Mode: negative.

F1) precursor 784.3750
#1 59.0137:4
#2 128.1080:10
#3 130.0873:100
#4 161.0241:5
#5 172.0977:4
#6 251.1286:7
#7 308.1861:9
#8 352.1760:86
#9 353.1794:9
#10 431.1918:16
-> By mass alone: 130.0873 C6H12NO2-, 128.1080 C7H14NO-. Energy setting: 27.5.

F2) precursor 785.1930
#1 133.0293:39 [C8H5O2-]
#2 135.0450:12 [C8H7O2-]
#3 161.0242:72 [C9H5O3-]
#4 191.0558:65 [C7H11O6-]
#5 297.0400:17
#6 327.0505:47
#7 337.0927:16 [C16H17O8-]
#8 357.0613:40 [C18H13O8-]
#9 447.0924:100
#10 448.0958:13
-> Ion C37H37O19-, likely [M-H]- of C37H38O19; structure open. Energy setting: 27.5.

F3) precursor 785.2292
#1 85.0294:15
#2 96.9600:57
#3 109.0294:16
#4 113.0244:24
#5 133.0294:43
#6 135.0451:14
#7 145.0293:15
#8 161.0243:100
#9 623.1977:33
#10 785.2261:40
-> By mass alone: 113.0244 C5H5O3-, 109.0294 C6H5O2-, 85.0294 C4H5O2-. Energy setting: 27.5.

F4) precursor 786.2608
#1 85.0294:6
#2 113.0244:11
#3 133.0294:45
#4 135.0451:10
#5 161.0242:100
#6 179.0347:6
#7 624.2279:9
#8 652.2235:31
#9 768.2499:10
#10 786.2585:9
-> Neutral losses: H2O to 768.2499. By mass alone: 113.0244 C5H5O3-, 85.0294 C4H5O2-. Energy setting: 27.5.

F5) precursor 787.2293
#1 59.0137:34 [C2H3O2-]
#2 71.0138:22 [C3H3O2-]
#3 73.0294:25 [C3H5O2-]
#4 89.0243:11 [C3H5O3-]
#5 101.0243:19 [C4H5O3-]
#6 135.0451:41 [C8H7O2-]
#7 297.0972:10
#8 315.1082:26 [C14H19O8-]
#9 357.1186:100
#10 358.1216:10
-> Ion C34H43O21-, likely [M-H]- of C34H44O21; structure open. Energy setting: 27.5.

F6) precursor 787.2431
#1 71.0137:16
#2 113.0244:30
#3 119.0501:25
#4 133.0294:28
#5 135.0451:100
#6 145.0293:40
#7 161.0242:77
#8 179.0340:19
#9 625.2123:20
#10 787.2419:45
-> By mass alone: 119.0501 C8H7O-, 113.0244 C5H5O3-, 71.0137 C3H3O2-. Energy setting: 27.5.

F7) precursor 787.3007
#1 59.0137:42 [C2H3O2-]
#2 71.0137:26 [C3H3O2-]
#3 89.0243:20 [C3H5O3-]
#4 101.0243:16 [C4H5O3-]
#5 113.0243:13 [C5H5O3-]
#6 150.0321:54 [C8H6O3-•]
#7 165.0555:100 [C9H9O3-]
#8 187.1125:15 [C13H15O-]
#9 607.2395:54 [C30H39O13-]
#10 787.3049:30 [C36H51O19- (precursor)]
-> Ion C36H51O19-, likely [M-H]- of C36H52O19; structure open. Energy setting: 27.5.

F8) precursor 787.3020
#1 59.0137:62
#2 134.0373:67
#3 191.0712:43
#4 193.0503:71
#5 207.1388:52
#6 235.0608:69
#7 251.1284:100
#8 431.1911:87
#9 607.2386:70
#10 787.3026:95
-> Neutral losses: C6H12O6 to 607.2386. By mass alone: 59.0137 C2H3O2-. Energy setting: 27.5.

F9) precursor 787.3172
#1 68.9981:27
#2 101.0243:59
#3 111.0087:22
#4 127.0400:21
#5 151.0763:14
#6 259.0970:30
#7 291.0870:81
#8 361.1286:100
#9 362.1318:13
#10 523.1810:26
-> By mass alone: 127.0400 C6H7O3-, 111.0087 C5H3O3-, 101.0243 C4H5O3-. Energy setting: 27.5.

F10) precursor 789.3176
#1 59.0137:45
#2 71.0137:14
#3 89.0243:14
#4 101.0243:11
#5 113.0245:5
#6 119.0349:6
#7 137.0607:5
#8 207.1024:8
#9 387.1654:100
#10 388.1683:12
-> Best ion formula, uncertain: C36H53O19-. Energy setting: 27.5.

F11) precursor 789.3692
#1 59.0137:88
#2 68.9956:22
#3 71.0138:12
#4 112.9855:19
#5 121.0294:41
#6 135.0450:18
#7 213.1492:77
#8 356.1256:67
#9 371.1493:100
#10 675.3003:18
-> By mass alone: 121.0294 C7H5O2-, 71.0138 C3H3O2-, 59.0137 C2H3O2-. Energy setting: 27.5.

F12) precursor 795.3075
#1 59.0137:23 [C2H3O2-]
#2 71.0137:13 [C3H3O2-]
#3 89.0243:11 [C3H5O3-]
#4 113.0243:9 [C5H5O3-]
#5 135.1179:12 [C10H15-]
#6 161.0970:23 [C11H13O-]
#7 179.1075:65 [C11H15O2-]
#8 203.1074:10 [C13H15O2-]
#9 223.0972:100 [C12H15O4-]
#10 385.1497:27
-> Best ion formula, uncertain: C38H51O18-. Energy setting: 27.5.

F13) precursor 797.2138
#1 71.0138:17 [C3H3O2-]
#2 87.0086:34 [C3H3O3-]
#3 115.0036:47 [C4H3O4-]
#4 135.0452:17 [C8H7O2-]
#5 161.0243:18 [C9H5O3-]
#6 175.0247:100 [C6H7O6-]
#7 179.0348:19 [C9H7O4-]
#8 190.0270:52 [C10H6O4-•]
#9 291.0507:27
#10 335.0403:71
-> Best ion formula, uncertain: C35H41O21-. Energy setting: 27.5.

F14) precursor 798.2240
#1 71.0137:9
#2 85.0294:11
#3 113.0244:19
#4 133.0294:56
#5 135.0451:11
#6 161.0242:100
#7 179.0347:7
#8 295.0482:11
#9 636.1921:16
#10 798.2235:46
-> By mass alone: 113.0244 C5H5O3-, 85.0294 C4H5O2-, 71.0137 C3H3O2-. Energy setting: 27.5.

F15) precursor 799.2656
#1 85.0294:3
#2 93.0344:5 [C6H5O-]
#3 119.0501:48 [C8H7O-]
#4 163.0399:100 [C9H7O3-]
#5 164.0432:5
#6 173.0453:8 [C7H9O5-]
#7 191.0559:24 [C7H11O6-]
#8 337.0925:44
#9 338.0955:4
#10 461.1656:7
-> Best ion formula, uncertain: C36H47O20-. Energy setting: 27.5.

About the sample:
Source given for the study: Osmanthus fragrans
Mass spectrometer: Q Exactive
Title: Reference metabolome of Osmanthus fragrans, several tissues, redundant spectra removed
